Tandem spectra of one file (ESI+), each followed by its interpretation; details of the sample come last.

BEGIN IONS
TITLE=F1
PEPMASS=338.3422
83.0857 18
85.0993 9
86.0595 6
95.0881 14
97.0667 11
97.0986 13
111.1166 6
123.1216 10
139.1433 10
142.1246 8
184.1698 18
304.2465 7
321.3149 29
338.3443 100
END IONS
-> Losses from the precursor: NH3 to 321.3149. Tentative formulas, best first: C22H44NO+ 0.77. The first would be C22H43NO as [M+H]+. Assuming C22H44NO+: peaks explained: 321.3149 C22H41O+, 184.1698 C11H22NO+, 111.1166 C8H15+, 86.0595 C4H8NO+, 83.0857 C6H11+. Retention 8.5 min.

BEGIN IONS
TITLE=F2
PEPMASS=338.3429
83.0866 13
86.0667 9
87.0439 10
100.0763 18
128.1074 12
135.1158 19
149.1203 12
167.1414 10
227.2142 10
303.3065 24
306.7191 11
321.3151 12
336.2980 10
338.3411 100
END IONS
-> Best ion formula, uncertain: C22H44NO+. Retention 8.5 min.

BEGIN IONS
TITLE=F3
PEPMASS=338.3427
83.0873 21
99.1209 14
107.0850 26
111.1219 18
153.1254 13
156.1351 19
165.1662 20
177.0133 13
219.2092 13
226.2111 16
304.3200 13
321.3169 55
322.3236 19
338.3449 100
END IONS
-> Losses from the precursor: NH3 to 321.3169. Retention 8.5 min.

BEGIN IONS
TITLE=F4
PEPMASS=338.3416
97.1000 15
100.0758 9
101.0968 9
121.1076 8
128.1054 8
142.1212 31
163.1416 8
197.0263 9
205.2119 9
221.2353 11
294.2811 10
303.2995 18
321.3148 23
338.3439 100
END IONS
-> Composition C22H44NO+; not identified further. Retention 8.5 min.

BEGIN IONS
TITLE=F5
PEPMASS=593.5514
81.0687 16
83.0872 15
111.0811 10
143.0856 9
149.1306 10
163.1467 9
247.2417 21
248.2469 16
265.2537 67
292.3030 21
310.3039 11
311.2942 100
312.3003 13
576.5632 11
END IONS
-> Best ion formula, uncertain: C38H73O4+. Confidence 0.87. Retention 8.5 min.
Peak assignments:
- m/z 311.2942 C20H39O2+
- m/z 265.2537 C18H33O+
- m/z 247.2417 C18H31+
- m/z 143.0856 C11H11+
- m/z 111.0811 C7H11O+
- m/z 81.0687 C6H9+

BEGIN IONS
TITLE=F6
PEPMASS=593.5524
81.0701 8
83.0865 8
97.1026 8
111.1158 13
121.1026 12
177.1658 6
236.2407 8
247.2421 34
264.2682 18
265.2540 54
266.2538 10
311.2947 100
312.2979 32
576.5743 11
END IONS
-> Best ion formula, uncertain: C38H73O4+. A better scan would help confirm this. Confidence 0.85. Retention 8.6 min.
Peak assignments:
- m/z 311.2947 C20H39O2+
- m/z 265.2540 C18H33O+
- m/z 247.2421 C18H31+
- m/z 111.1158 C8H15+
- m/z 83.0865 C6H11+
- m/z 81.0701 C6H9+

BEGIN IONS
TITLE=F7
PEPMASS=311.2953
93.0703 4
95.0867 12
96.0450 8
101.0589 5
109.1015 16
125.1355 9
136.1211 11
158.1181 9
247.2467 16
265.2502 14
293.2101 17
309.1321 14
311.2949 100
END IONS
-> Composition C20H39O2+; not identified further. A better scan would help confirm this. Retention 8.6 min.

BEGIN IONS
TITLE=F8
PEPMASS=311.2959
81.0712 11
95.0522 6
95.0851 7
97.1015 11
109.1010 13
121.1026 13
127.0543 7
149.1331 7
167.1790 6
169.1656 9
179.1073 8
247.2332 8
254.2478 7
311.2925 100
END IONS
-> Best ion formula, uncertain: C20H39O2+. Retention 8.7 min.

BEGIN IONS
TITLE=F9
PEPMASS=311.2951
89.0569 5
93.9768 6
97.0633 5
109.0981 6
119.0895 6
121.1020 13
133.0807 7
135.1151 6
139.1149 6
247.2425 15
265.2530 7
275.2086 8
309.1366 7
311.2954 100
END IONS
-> Tentatively the lipid FA 18:1 ethyl ester (C20H38O2, [M+H]+). Retention 8.7 min.

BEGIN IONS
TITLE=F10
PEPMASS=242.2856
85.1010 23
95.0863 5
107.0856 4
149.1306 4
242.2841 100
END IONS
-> Best ion formula, uncertain: C16H36N+. Confidence 0.83. Retention 8.9 min.
Peak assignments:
- m/z 242.2841 C16H36N+ precursor
- m/z 85.1010 C6H13+ (loss of C10H23N)

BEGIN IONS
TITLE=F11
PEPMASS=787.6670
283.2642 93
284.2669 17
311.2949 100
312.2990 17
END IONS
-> Tentatively CCCCCCCCCCCCCCCCCC(=O)OCCOCCOCCOCCOCCOCCOC(=O)CCCCCCCCCCCCCCC or a related isomer (C46H90O9, [M+H]+). Confidence 0.65. Retention 9.0 min.
Peak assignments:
- m/z 311.2949 C20H39O2+
- m/z 283.2642 C18H35O2+
Structure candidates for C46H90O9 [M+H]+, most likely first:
- CCCCCCCCCCCCCCCCCC(=O)OCCOCCOCCOCCOCCOCCOC(=O)CCCCCCCCCCCCCCC 0.65
- something else 0.35

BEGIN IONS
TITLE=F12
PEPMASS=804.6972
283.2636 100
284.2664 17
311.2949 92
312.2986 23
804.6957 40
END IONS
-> [M+NH4]+ of C46H90O9; probably CCCCCCCCCCCCCCCCCC(=O)OCCOCCOCCOCCOCCOCCOC(=O)CCCCCCCCCCCCCCC or a near isomer. Confidence 0.73. Retention 9.0 min.
Peak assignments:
- m/z 804.6957 C46H94NO9+ precursor
- m/z 311.2949 C20H39O2+
- m/z 283.2636 C18H35O2+
Structure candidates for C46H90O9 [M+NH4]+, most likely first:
- CCCCCCCCCCCCCCCCCC(=O)OCCOCCOCCOCCOCCOCCOC(=O)CCCCCCCCCCCCCCC 0.73
- something else 0.27

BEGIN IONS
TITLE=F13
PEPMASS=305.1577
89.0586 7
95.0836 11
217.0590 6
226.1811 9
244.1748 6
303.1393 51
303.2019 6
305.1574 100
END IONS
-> Tentative formulas, best first: C12H26NaO7+ 0.15. Retention 9.0 min.

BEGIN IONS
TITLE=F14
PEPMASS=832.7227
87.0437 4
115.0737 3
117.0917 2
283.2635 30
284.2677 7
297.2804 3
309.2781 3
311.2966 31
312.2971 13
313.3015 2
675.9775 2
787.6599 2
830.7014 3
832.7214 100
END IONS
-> Not annotated. Retention 9.0 min.

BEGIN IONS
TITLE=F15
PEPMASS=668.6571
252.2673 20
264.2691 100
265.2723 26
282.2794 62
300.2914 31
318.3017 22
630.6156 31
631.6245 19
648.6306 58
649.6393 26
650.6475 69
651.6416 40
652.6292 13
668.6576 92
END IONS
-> Probably Cer 42:0;O3, C42H85NO4, as [M+H]+. Confidence 0.73. Retention 9.0 min.
Peak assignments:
- m/z 668.6576 C42H86NO4+ precursor
- m/z 650.6475 C42H84NO3+ (loss of H2O)
- m/z 318.3017 C18H40NO3+
- m/z 300.2914 C18H38NO2+
- m/z 282.2794 C18H36NO+
- m/z 264.2691 C18H34N+
- m/z 252.2673 C17H34N+

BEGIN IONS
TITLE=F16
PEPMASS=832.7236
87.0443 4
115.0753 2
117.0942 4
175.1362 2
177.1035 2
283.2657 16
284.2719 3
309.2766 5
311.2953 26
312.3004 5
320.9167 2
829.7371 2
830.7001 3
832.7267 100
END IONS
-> Not annotated. Retention 9.1 min.

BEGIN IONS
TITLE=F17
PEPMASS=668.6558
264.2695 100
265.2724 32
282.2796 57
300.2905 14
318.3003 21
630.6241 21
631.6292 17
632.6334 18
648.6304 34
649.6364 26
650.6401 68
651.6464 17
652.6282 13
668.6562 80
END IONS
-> Probably Cer 42:0;O3, C42H85NO4, as [M+H]+. Confidence 0.73. Retention 9.1 min.
Peak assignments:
- m/z 668.6562 C42H86NO4+ precursor
- m/z 650.6401 C42H84NO3+ (loss of H2O)
- m/z 632.6334 C42H82NO2+ (loss of 2 H2O)
- m/z 318.3003 C18H40NO3+
- m/z 300.2905 C18H38NO2+
- m/z 282.2796 C18H36NO+
- m/z 264.2695 C18H34N+

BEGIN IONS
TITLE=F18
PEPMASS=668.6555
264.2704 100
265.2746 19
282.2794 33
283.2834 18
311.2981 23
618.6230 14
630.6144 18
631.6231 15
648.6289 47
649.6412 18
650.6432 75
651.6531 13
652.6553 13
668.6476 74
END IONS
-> Losses from the precursor: H2O to 650.6432. Retention 9.1 min.

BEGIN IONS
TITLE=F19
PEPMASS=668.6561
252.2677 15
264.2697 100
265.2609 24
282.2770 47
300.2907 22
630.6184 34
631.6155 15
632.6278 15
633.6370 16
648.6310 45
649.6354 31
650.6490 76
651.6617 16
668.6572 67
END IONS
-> Composition C42H86NO4+; not identified further. A better scan would help confirm this. Retention 9.1 min.

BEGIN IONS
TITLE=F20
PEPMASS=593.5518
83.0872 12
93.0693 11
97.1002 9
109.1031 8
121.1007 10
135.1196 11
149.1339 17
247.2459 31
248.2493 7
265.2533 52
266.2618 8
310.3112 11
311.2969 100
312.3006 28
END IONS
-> Composition C38H73O4+; not identified further. A better scan would help confirm this. Retention 9.1 min.

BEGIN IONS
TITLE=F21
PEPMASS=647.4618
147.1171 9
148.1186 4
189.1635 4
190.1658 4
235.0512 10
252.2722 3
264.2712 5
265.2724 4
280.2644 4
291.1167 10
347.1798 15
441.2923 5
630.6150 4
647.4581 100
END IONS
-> Best ion formula, uncertain: C42H64O3P+. A better scan would help confirm this. Retention 9.2 min.

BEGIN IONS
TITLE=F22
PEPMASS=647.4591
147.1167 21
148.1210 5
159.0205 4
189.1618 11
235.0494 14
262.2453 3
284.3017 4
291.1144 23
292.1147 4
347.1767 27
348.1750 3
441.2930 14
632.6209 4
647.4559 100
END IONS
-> Ion C42H64O3P+, likely [M+H]+ of C42H63O3P; structure open. A better scan would help confirm this. Confidence 0.74. Retention 9.2 min.
Peak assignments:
- m/z 647.4559 C42H64O3P+ precursor
- m/z 347.1767 C20H28O3P+
- m/z 291.1144 C16H20O3P+
- m/z 159.0205 C6H8O3P+
- m/z 147.1167 C11H15+
Structure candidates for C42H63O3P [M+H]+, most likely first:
- Irgafos 168, CC(C)(C)c1ccc(OP(Oc2ccc(C(C)(C)C)cc2C(C)(C)C)Oc2ccc(C(C)(C)C)cc2C(C)(C)C)c(C(C)(C)C)c1 0.37
- tris(2,6-ditert-butylphenyl) phosphite, CC(C)(C)c1cccc(C(C)(C)C)c1OP(Oc1c(C(C)(C)C)cccc1C(C)(C)C)Oc1c(C(C)(C)C)cccc1C(C)(C)C 0.03
- something else 0.60

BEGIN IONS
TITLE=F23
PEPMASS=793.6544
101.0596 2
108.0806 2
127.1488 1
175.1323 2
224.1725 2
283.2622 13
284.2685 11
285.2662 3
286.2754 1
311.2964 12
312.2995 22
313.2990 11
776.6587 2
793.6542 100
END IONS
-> Unknown. Retention 9.2 min.

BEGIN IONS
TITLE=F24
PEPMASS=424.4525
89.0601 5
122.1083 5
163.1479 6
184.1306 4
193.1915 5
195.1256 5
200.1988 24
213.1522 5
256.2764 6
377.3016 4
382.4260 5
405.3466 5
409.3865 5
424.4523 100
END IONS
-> Not annotated. Retention 9.2 min.

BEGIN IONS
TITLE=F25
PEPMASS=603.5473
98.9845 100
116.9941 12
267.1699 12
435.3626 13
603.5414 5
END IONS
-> Tentative formulas, best first: C36H76O4P+ 0.42. Retention 9.2 min.

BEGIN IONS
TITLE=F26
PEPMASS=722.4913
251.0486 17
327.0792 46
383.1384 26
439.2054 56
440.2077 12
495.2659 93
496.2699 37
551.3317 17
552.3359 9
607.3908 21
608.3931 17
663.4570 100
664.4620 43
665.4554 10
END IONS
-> Best ion formula, uncertain: C44H69NO5P+. Confidence 0.58. Retention 9.3 min.
Peak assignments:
- m/z 663.4570 C42H64O4P+ (loss of C2H5NO)
- m/z 607.3908 C38H56O4P+ (loss of C6H13NO)
- m/z 551.3317 C34H48O4P+ (loss of C10H21NO)
- m/z 495.2659 C30H40O4P+
- m/z 439.2054 C26H32O4P+
- m/z 383.1384 C22H24O4P+

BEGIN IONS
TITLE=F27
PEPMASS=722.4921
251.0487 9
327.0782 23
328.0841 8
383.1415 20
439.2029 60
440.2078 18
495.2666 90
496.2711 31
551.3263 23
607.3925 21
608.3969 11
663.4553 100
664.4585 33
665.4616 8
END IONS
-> Best ion formula, uncertain: C44H69NO5P+. Confidence 0.58. Retention 9.3 min.
Peak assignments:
- m/z 663.4553 C42H64O4P+ (loss of C2H5NO)
- m/z 608.3969 C38H57O4P+•
- m/z 607.3925 C38H56O4P+ (loss of C6H13NO)
- m/z 551.3263 C34H48O4P+ (loss of C10H21NO)
- m/z 495.2666 C30H40O4P+
- m/z 439.2029 C26H32O4P+

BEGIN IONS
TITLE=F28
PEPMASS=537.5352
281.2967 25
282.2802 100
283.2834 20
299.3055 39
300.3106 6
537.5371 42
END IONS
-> Tentatively N-[2-(hexadecanoylamino)ethyl]hexadecanamide, CCCCCCCCCCCCCCCC(=O)NCCNC(=O)CCCCCCCCCCCCCCC or a related isomer (C34H68N2O2, [M+H]+). Class: Fatty Acyls. Confidence 0.68. Retention 9.4 min.
Peak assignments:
- m/z 537.5371 C34H69N2O2+ precursor
- m/z 299.3055 C18H39N2O+
- m/z 282.2802 C18H36NO+
- m/z 281.2967 C18H37N2+
Structure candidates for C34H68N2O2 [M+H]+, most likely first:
- N-[2-(hexadecanoylamino)ethyl]hexadecanamide, CCCCCCCCCCCCCCCC(=O)NCCNC(=O)CCCCCCCCCCCCCCC 0.68
- something else 0.32

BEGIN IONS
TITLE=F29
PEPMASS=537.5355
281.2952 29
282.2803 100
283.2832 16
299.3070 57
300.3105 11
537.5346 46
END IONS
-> Tentatively N-[2-(hexadecanoylamino)ethyl]hexadecanamide, CCCCCCCCCCCCCCCC(=O)NCCNC(=O)CCCCCCCCCCCCCCC or a related isomer (C34H68N2O2, [M+H]+). Class: Fatty Acyls. Confidence 0.68. Retention 9.4 min.
Peak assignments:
- m/z 537.5346 C34H69N2O2+ precursor
- m/z 299.3070 C18H39N2O+
- m/z 282.2803 C18H36NO+
- m/z 281.2952 C18H37N2+
Structure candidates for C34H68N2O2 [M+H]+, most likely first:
- N-[2-(hexadecanoylamino)ethyl]hexadecanamide, CCCCCCCCCCCCCCCC(=O)NCCNC(=O)CCCCCCCCCCCCCCC 0.68
- something else 0.32

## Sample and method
Acquired on: maXis
Run details: method: RP C18 LC-MS/MS positive, maXis qTOF; run type: blank
Data set: AMG 500 antibiotics 09222016
MassIVE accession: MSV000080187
